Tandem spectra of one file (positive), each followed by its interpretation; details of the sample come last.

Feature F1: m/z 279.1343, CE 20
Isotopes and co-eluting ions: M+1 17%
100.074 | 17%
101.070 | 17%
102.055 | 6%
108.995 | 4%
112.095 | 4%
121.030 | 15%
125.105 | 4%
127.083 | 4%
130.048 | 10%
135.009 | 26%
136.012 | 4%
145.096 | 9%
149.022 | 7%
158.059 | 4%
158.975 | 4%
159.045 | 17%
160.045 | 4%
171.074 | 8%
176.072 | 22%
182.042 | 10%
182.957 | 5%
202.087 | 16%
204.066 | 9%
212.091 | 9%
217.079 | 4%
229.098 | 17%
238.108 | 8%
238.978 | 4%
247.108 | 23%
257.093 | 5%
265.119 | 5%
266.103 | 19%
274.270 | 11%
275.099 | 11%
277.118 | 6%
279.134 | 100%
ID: Mass differences fit CH4O to 247.108. By mass alone: 130.048 C5H8NO3+, 101.070 C4H9N2O+. No formula scored well. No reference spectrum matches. Retention time: 13.3 min.

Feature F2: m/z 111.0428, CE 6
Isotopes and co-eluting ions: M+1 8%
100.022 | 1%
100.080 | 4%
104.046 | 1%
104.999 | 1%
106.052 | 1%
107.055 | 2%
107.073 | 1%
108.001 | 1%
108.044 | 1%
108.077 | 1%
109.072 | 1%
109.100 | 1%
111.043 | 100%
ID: Best ion formula, uncertain: C6H7O2+. Possibly formed in the source. Retention time: 13.3 min.

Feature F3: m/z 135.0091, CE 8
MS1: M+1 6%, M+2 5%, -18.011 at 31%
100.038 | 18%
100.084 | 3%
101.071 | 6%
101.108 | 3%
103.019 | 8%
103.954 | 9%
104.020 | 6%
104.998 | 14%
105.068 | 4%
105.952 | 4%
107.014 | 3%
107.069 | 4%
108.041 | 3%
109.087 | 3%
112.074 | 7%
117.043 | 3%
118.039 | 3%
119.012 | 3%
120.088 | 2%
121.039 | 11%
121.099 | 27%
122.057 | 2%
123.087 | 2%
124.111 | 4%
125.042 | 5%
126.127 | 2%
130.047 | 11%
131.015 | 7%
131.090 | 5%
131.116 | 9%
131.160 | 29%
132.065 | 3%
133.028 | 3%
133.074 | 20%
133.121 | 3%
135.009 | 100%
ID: Mass differences fit CO to 107.014, CH2O to 104.998. No formula scored well. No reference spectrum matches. Retention time: 13.3 min.

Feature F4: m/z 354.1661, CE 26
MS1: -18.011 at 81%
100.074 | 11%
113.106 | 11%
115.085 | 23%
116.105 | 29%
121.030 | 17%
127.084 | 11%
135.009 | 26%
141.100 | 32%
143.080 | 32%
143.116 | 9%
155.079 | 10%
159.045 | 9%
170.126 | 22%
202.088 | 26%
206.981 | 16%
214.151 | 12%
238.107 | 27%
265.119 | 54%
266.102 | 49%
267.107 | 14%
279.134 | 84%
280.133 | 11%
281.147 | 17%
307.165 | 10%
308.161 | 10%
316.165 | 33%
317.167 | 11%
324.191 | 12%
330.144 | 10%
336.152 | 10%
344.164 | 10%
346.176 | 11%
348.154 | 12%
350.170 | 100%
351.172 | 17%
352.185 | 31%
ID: Mass differences fit CH2O2 to 308.161, C2H5NO2 to 279.134. By mass alone: 143.080 C6H11N2O2+, 115.085 C5H11N2O+, 113.106 C6H13N2+. No formula scored well. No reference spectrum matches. Retention time: 13.3 min.

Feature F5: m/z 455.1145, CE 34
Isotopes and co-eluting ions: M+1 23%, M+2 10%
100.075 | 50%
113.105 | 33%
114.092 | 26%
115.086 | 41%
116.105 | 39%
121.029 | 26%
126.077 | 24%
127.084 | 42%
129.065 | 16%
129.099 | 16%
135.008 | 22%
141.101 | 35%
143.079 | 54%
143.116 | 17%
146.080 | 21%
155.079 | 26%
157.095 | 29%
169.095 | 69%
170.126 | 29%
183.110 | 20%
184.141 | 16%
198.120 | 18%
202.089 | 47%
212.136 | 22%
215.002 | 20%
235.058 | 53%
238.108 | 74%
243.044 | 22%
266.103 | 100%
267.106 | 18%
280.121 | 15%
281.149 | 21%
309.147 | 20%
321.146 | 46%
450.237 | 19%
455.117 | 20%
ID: By mass alone: 146.080 C6H12NO3+, 129.065 C5H9N2O2+, 115.086 C5H11N2O+. No formula scored well. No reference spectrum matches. Retention time: 13.3 min.

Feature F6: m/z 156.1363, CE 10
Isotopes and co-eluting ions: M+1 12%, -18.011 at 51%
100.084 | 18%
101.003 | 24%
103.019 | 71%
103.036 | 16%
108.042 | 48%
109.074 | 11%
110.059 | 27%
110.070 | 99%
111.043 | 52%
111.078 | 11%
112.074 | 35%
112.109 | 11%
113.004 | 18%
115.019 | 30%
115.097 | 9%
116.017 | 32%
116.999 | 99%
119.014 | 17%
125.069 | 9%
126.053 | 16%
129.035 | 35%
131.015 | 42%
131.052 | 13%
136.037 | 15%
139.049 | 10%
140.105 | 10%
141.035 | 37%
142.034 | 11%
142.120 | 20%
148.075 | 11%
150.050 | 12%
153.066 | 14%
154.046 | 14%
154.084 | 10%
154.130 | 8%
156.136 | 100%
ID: Mass differences fit C2H7N to 111.078. No formula scored well. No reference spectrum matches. Retention time: 13.4 min.

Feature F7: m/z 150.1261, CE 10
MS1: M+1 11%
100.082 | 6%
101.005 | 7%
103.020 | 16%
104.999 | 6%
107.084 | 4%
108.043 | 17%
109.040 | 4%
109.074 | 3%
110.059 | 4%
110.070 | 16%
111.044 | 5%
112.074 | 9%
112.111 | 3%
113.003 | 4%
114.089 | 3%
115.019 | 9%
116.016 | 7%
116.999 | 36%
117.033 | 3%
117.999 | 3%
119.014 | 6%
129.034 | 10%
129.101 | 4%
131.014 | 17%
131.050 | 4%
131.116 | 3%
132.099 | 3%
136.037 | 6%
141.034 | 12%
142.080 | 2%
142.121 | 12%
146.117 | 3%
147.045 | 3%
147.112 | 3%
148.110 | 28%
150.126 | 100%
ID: By mass alone: 148.110 C10H14N+, 112.111 C7H14N+. No formula scored well. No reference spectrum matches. Retention time: 13.4 min.

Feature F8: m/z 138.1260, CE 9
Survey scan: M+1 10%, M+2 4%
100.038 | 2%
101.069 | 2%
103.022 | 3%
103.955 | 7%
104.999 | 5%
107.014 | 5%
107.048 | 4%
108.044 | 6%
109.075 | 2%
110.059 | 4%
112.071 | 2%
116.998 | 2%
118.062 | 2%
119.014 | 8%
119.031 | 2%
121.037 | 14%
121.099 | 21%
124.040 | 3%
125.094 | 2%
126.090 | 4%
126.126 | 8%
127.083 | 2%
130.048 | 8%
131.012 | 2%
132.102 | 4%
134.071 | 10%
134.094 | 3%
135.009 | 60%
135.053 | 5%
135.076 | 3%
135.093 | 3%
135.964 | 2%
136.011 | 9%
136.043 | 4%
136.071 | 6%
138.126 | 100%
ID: Mass differences fit NH3 to 121.099. No formula scored well. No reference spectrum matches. Retention time: 13.4 min.

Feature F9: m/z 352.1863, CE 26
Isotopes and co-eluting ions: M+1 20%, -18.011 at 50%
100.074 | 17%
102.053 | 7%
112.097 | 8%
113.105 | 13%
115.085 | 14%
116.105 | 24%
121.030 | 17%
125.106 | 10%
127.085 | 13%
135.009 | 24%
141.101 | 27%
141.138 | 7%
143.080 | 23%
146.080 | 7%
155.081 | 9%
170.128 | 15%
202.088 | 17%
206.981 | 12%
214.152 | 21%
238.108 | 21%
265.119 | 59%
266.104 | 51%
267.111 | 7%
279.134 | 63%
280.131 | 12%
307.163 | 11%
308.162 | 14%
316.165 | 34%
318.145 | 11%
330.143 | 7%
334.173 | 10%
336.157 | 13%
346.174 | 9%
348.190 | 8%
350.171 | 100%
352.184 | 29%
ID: Mass differences fit 2 H2O to 316.165. By mass alone: 146.080 C6H12NO3+, 143.080 C6H11N2O2+, 141.138 C8H17N2+, 125.106 C7H13N2+, 115.085 C5H11N2O+. No formula scored well. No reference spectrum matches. Retention time: 13.4 min.

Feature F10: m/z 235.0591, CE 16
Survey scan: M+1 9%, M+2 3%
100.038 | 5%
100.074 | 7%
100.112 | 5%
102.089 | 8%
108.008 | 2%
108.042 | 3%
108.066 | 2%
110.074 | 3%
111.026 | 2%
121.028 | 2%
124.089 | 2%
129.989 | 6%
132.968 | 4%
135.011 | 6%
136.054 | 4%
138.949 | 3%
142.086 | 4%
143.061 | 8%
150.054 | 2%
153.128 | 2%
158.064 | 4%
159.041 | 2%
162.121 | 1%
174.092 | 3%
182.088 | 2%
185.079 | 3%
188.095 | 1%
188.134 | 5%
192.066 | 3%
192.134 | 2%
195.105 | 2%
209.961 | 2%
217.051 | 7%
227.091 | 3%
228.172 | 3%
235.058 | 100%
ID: By mass alone: 100.038 C4H6NO2+. No formula scored well. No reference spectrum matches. Retention time: 13.4 min.

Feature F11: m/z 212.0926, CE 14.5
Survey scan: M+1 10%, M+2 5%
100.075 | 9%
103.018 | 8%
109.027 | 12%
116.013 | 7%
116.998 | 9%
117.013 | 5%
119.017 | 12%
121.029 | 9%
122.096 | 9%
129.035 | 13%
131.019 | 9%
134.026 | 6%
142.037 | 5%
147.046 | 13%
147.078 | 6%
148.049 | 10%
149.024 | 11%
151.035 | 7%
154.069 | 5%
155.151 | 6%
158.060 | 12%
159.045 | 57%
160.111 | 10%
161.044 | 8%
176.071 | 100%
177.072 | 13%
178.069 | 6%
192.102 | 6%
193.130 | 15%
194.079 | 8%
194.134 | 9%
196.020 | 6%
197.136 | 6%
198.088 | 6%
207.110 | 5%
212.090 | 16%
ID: Mass differences fit 2 H2O to 176.071. By mass alone: 122.096 C8H12N+. No formula scored well. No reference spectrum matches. Retention time: 13.4 min.

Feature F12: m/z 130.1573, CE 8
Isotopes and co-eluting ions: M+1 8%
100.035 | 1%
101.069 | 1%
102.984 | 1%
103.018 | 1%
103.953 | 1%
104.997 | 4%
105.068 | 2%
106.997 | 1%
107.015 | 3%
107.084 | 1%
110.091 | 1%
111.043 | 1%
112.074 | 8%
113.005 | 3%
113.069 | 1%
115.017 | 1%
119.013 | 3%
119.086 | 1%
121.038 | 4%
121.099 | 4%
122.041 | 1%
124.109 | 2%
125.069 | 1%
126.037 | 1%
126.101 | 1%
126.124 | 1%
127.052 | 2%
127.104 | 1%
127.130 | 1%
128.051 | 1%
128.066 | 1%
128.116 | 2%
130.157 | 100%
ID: No formula scored well. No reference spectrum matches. Retention time: 13.4 min.

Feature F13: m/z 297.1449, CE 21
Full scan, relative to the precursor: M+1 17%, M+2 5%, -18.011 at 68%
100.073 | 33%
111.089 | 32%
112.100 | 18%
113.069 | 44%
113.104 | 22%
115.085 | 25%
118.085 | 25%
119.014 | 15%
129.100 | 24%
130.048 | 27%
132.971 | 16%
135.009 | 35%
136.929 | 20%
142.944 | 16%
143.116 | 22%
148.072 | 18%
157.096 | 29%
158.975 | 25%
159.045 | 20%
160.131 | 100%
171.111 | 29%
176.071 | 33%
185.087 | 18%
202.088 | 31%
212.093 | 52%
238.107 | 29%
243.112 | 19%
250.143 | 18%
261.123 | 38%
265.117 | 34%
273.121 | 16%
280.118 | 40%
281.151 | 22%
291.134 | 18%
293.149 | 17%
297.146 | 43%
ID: Mass differences fit NH3 to 280.118, 2 H2O to 261.123, 3 H2O to 243.112. By mass alone: 118.085 C5H12NO2+, 115.085 C5H11N2O+. No formula scored well. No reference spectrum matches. Retention time: 13.4 min.

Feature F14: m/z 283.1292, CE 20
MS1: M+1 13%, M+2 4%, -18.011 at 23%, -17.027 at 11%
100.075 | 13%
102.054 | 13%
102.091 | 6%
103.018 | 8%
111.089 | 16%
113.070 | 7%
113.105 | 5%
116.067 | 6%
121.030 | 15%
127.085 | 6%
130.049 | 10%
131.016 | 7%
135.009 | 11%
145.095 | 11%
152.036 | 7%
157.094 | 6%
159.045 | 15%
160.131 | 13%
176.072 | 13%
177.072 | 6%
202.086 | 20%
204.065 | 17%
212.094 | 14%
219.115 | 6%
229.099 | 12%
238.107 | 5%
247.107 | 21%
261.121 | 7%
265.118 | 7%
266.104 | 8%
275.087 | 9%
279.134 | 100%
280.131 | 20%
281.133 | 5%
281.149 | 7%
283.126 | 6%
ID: Reads as metal adduct ion. Retention time: 13.4 min.

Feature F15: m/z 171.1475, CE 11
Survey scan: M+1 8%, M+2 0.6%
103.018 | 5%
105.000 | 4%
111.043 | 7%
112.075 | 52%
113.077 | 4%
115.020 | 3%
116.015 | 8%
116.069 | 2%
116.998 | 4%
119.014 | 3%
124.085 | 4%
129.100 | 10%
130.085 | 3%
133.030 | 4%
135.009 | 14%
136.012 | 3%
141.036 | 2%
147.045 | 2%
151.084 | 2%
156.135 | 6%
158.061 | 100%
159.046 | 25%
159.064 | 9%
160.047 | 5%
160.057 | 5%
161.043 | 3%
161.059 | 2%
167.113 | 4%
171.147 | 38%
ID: Mass differences fit C3H9N to 112.075. No formula scored well. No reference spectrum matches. Retention time: 13.4 min.

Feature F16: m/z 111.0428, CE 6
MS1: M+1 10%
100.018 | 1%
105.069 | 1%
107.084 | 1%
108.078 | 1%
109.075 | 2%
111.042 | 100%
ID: Best ion formula, uncertain: C6H7O2+. Possibly formed in the source. Retention time: 13.4 min.

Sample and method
Sample origin: Homo sapiens
MS platform: Agilent 6550 QTOF
Material: follicular fluid
Method: HILIC positive mode
Sample: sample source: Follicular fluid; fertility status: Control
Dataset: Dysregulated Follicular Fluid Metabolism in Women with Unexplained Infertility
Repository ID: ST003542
